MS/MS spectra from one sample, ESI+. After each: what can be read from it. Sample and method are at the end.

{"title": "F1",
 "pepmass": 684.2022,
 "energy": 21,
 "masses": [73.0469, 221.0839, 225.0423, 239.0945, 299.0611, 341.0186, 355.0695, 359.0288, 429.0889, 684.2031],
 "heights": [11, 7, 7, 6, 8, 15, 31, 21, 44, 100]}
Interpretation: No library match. Formula: undetermined. RT 14.2 min.

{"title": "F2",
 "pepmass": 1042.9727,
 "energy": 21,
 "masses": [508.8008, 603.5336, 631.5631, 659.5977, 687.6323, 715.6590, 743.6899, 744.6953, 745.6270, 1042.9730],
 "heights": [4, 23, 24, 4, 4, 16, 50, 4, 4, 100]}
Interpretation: Tentative composition C67H128NO6+. RT 14.2 min.
Peak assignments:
- 603.5336 = C39H71O4+
- 659.5977 = C43H79O4+
- 715.6590 = C47H87O4+
- 743.6899 = C49H91O4+
- 1042.9730 = C67H128NO6+ precursor

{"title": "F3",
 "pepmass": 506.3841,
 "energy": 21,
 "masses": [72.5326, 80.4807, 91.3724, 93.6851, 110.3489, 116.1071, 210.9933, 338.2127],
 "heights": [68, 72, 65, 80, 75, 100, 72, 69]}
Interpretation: Ion formula C30H52NO5+; adduct and structure open. A better scan would help confirm this. Much of the strong signal is not assigned to this ion. RT 14.3 min.

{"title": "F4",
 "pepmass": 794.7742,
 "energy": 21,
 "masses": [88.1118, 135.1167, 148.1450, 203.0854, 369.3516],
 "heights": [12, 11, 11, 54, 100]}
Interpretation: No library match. Formula: undetermined. RT 14.3 min.

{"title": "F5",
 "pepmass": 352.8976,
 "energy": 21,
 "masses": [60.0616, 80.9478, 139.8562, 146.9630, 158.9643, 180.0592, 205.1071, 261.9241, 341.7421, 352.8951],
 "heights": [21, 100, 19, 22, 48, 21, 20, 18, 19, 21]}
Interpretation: Reads as inorganic or metal-containing ion. Estimated probability 0.65. RT 14.3 min.

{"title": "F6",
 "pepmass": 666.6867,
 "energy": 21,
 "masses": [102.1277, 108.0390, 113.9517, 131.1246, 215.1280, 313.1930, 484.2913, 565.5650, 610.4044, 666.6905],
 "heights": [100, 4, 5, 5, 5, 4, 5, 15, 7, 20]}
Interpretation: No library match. Tentative formulas, best first: C42H88N3O2+ 0.21. RT 14.3 min.

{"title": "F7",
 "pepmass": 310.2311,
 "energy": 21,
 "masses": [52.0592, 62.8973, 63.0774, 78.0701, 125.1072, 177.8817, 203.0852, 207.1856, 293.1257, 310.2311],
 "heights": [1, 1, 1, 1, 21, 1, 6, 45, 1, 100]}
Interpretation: Tentative composition C17H32N3S+. A better scan would help confirm this. Estimated probability 0.79. RT 14.3 min.
Peak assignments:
- 125.1072 = C7H13N2+
- 207.1856 = C13H23N2+
- 310.2311 = C17H32N3S+ precursor

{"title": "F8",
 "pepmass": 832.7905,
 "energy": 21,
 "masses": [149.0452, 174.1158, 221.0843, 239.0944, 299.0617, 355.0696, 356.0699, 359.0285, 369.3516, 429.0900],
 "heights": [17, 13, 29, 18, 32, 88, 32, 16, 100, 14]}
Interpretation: Reads as siloxane background ion. Estimated probability 0.95. The spectrum may be mixed. RT 14.3 min.

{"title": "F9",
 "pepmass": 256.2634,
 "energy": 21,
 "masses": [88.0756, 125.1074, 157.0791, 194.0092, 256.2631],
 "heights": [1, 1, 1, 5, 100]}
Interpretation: Ion formula C16H34NO+; adduct and structure open. May be an in-source fragment. RT 14.3 min.

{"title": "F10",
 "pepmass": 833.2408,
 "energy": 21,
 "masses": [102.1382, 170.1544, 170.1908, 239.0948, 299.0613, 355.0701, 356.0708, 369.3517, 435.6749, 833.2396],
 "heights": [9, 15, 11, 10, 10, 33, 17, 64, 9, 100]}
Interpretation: Reads as siloxane background ion. A better scan would help confirm this. Estimated probability 0.93. The spectrum may be mixed. RT 14.3 min.

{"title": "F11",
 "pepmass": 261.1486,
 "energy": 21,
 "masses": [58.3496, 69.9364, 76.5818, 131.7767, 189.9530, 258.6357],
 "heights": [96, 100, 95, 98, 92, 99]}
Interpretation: Ion formula C16H21O3+; adduct and structure open. Another ion of the same compound would help confirm this. RT 14.4 min.

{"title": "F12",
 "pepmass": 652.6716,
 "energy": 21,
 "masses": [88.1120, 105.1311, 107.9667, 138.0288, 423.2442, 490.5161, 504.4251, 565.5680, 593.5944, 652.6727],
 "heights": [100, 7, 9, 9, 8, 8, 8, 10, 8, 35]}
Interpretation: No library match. Tentative formulas, best first: C41H86N3O2+ 0.18. RT 14.4 min.

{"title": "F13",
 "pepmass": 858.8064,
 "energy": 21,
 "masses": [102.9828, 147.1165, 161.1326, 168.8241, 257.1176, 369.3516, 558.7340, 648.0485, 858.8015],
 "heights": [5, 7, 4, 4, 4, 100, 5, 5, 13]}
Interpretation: A weak lead: CE 32:4, C59H100O2, [M+NH4]+. Estimated probability 0.53. RT 14.4 min.
Peak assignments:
- 147.1165 = C11H15+
- 161.1326 = C12H17+
- 369.3516 = C27H45+
- 858.8015 = C59H104NO2+ precursor

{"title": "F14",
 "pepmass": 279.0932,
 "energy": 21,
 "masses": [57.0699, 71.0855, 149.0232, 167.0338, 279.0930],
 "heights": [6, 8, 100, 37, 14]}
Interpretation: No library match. Formula: undetermined. The spectrum may be mixed. RT 14.4 min.

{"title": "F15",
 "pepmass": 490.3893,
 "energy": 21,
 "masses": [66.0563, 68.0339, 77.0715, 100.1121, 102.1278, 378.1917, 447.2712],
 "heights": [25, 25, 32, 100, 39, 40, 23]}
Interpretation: Tentative composition C30H52NO4+. RT 14.4 min.

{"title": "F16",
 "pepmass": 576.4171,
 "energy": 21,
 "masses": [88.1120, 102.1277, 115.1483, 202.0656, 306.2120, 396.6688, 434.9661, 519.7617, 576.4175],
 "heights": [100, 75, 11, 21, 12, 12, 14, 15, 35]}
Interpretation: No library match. Formula: undetermined. RT 14.4 min.

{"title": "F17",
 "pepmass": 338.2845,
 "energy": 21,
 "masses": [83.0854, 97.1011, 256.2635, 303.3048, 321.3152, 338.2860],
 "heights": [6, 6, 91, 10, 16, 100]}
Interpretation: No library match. Formula: undetermined. The spectrum may be mixed. RT 14.5 min.

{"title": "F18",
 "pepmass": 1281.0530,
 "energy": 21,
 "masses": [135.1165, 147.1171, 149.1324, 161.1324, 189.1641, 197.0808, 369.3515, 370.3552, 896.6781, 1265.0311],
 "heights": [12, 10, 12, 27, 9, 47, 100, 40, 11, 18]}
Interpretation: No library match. Formula: undetermined. RT 14.5 min.

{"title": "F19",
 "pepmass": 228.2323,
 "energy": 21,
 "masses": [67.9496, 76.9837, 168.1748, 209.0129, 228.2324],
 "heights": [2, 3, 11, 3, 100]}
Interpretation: Tentative composition C14H30NO+. Estimated probability 0.83. RT 14.5 min.
Peak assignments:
- 168.1748 = C11H22N+ loss of C3H8O
- 228.2324 = C14H30NO+ precursor

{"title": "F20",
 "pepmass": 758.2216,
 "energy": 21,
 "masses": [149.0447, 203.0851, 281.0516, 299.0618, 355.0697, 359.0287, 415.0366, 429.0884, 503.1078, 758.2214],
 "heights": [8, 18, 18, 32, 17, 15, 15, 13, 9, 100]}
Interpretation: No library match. Formula: undetermined. RT 14.5 min.

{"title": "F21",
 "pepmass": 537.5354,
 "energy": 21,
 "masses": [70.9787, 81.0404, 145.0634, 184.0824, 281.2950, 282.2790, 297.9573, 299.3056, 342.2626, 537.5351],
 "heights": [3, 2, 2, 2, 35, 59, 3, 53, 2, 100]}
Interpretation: Likely N-[2-(hexadecanoylamino)ethyl]hexadecanamide, CCCCCCCCCCCCCCCC(=O)NCCNC(=O)CCCCCCCCCCCCCCC or a close isomer (C34H68N2O2, [M+H]+). Likely class: Fatty Acyls. Estimated probability 0.71. RT 14.5 min.
Peak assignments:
- 281.2950 = C18H37N2+
- 282.2790 = C18H36NO+
- 299.3056 = C18H39N2O+
- 537.5351 = C34H69N2O2+ precursor
Possible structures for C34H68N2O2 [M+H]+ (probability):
- N-[2-(hexadecanoylamino)ethyl]hexadecanamide, CCCCCCCCCCCCCCCC(=O)NCCNC(=O)CCCCCCCCCCCCCCC 0.71
- 2-hexyl-N-[2-(2-hexyldecanoylamino)ethyl]decanamide, CCCCCCCCC(CCCCCC)C(=O)NCCNC(=O)C(CCCCCC)CCCCCCCC 0.04
- none of these 0.25

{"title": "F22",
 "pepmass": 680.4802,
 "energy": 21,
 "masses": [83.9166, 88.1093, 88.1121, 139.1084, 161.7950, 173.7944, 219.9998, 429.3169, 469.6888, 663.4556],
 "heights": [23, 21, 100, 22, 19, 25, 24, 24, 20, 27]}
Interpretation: Ion formula C42H67NO4P+; adduct and structure open. Another ion of the same compound would help confirm this. RT 14.5 min.

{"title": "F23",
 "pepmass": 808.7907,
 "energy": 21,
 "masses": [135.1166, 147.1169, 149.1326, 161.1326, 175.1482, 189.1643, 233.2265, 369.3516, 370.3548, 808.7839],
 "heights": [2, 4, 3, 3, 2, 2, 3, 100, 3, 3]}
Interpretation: A weak lead: CE 28:1, C55H98O2, [M+NH4]+. Estimated probability 0.63. RT 14.5 min.
Peak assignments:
- 147.1169 = C11H15+
- 369.3516 = C27H45+
- 808.7839 = C55H102NO2+ precursor

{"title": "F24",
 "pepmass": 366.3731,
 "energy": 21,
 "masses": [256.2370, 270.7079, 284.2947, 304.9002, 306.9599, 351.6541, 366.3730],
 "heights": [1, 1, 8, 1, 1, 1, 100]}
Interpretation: Tentative composition C24H48NO+. Estimated probability 0.74. RT 14.5 min.
Peak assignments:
- 284.2947 = C18H38NO+ loss of C6H10
- 366.3730 = C24H48NO+ precursor
Possible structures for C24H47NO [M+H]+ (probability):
- N-cyclohexyloctadecanamide, CCCCCCCCCCCCCCCCCC(=O)NC1CCCCC1 0.12
- none of these 0.88

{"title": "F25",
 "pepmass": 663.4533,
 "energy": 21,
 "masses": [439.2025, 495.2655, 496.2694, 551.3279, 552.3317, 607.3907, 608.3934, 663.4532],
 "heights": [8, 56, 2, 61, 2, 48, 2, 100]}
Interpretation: Likely Tris(2,4-di-tert-butylphenyl)phosphate, CC(C)(C)c1ccc(OP(=O)(Oc2ccc(C(C)(C)C)cc2C(C)(C)C)Oc2ccc(C(C)(C)C)cc2C(C)(C)C)c(C(C)(C)C)c1 (C42H63O4P, [M+H]+). Likely class: Organic phosphoric acids and derivatives. Estimated probability 0.81. RT 14.5 min.
Peak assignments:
- 439.2025 = C26H32O4P+
- 495.2655 = C30H40O4P+
- 551.3279 = C34H48O4P+
- 607.3907 = C38H56O4P+ loss of C4H8
- 663.4532 = C42H64O4P+ precursor
Possible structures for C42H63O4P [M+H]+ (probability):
- Tris(2,4-di-tert-butylphenyl)phosphate, CC(C)(C)c1ccc(OP(=O)(Oc2ccc(C(C)(C)C)cc2C(C)(C)C)Oc2ccc(C(C)(C)C)cc2C(C)(C)C)c(C(C)(C)C)c1 0.81
- none of these 0.19

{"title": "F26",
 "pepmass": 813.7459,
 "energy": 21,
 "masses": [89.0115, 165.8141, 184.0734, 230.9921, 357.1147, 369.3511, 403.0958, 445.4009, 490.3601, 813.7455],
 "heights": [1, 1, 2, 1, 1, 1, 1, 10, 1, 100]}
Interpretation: A weak lead: CE 28:1, C55H98O2, [M+Na]+. Another ion of the same compound would help confirm this. Estimated probability 0.60. RT 14.5 min.
Peak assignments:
- 369.3511 = C27H45+
- 445.4009 = C28H54NaO2+
- 813.7455 = C55H98NaO2+ precursor

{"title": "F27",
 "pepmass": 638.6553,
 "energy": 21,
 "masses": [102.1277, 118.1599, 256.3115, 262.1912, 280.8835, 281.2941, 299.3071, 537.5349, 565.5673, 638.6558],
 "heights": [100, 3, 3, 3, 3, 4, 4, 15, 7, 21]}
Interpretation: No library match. Tentative formulas, best first: C40H84N3O2+ 0.42. RT 14.5 min.

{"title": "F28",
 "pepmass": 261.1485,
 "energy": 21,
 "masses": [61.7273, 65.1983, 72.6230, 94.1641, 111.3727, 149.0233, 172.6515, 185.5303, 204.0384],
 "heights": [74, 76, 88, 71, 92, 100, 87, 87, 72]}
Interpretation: Tentative composition C16H21O3+. A better scan would help confirm this. RT 14.6 min.

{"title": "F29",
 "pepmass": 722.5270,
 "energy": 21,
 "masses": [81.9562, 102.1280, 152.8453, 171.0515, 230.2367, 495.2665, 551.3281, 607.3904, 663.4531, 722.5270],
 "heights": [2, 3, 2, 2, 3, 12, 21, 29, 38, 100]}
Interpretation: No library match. Formula: undetermined. Mass differences fit C3H9N to 663.4531. RT 14.6 min.

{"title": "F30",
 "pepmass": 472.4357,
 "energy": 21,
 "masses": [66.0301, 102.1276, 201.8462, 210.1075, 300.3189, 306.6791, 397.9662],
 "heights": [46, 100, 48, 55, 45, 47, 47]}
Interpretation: Tentative composition C28H58NO4+. A better scan would help confirm this. Much of the strong signal is not assigned to this ion. RT 14.6 min.

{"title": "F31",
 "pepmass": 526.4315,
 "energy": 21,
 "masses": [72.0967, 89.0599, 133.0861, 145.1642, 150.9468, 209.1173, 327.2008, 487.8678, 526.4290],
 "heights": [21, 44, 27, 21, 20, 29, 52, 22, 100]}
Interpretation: Tentative composition C27H60NO8+. The call may need more than this one scan. Estimated probability 0.79. RT 14.6 min.
Peak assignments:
- 209.1173 = C12H17O3+
- 327.2008 = C14H31O8+
- 526.4290 = C27H60NO8+ precursor
Possible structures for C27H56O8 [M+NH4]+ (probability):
- CCCCCCCCCCCCCOCCOCCOCCOCCOCCOCCOCCO 0.19
- CCCCCCCCCCCC(C)OCCOCCOCCOCCOCCOCCOCCO (in silico) 0.05
- none of these 0.76

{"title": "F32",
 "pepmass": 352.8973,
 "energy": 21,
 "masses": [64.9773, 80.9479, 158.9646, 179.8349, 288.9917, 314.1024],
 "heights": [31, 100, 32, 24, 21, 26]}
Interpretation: Reads as salt cluster ion (C4O4ClF6Na4+). Estimated probability 0.96. RT 14.6 min.

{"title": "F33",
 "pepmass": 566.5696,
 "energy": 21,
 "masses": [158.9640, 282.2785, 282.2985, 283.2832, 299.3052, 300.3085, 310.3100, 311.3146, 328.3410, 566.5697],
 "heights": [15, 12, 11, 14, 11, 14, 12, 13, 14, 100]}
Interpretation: Ion formula C36H73N2O2+; adduct and structure open. The selected precursor is its M+1 isotope peak. The spectrum may be mixed. RT 14.6 min.

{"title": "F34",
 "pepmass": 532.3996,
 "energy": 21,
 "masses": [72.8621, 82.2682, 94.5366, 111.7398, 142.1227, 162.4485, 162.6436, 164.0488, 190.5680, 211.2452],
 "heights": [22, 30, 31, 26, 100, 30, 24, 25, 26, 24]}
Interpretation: Tentative composition C32H54NO5+. Much of the strong signal is not assigned to this ion. The spectrum may be mixed. RT 14.7 min.

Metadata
Source: Homo sapiens; human cytomegalovirus
MS platform: Thermo Orbitrap Exploris 240
Run details: treatment: HCMV infection with vehicle (water); method: positive mode, reversed phase C18; strain: primary human foreskin fibroblasts (HFF); material: cultured primary fibroblast cells; time: 72 hours post infection; chromatography: Reversed phase; Phenomenex Kinetex C18 (100 x 2.1mm,2.6um)
Dataset: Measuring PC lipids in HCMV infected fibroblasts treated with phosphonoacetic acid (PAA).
